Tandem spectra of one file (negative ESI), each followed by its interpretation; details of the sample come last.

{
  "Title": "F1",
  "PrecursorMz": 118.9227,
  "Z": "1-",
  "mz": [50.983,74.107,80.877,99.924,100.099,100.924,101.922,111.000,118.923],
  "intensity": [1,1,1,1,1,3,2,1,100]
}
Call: Reads as inorganic or metal-containing ion. Observed at 178 s. Collision energy 21.5.

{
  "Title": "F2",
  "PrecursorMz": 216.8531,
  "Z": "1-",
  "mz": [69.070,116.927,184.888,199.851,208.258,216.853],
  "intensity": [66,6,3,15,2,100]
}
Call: Reads as inorganic or metal-containing ion. A better scan would help confirm this. Observed at 178 s. Collision energy 21.5.

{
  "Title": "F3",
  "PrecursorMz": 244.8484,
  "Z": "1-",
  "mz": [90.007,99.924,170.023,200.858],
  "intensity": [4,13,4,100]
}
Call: Reads as inorganic or metal-containing ion. Observed at 179 s. Collision energy 21.5.

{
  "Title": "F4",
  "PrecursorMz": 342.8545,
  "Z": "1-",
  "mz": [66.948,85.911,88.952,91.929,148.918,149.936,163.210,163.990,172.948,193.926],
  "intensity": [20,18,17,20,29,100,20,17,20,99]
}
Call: Reads as inorganic or metal-containing ion. Observed at 179 s. Collision energy 21.5.

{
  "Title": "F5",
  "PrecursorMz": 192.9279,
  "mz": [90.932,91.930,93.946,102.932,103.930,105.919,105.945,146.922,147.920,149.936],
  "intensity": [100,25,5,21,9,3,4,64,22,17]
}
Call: Reads as inorganic or metal-containing ion. Observed at 180 s. Collision energy 21.5.

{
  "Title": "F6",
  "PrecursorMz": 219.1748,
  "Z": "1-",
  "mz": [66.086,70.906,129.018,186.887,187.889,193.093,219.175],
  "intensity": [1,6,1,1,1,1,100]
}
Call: Reads as inorganic or metal-containing ion. A better scan would help confirm this. Observed at 180 s. Collision energy 21.5.

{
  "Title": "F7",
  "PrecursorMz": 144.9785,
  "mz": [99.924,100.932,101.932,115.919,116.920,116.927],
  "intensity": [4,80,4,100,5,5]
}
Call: Reads as inorganic or metal-containing ion. The spectrum may be mixed. Observed at 180 s. Collision energy 21.5.

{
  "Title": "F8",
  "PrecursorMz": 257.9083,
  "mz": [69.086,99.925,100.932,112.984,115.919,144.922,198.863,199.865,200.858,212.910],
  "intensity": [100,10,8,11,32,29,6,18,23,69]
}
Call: Reads as inorganic or metal-containing ion. Observed at 180 s. Collision energy 21.5.

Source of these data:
Organism or sample type: Solanum lycopersicum
Mass spectrometer: Thermo Q Exactive Plus Orbitrap
Extract: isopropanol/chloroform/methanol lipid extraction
Strain: Moneymaker
Treatment: control (no waterlogging)
Material: roots
Method: C30 reversed phase, negative mode
Data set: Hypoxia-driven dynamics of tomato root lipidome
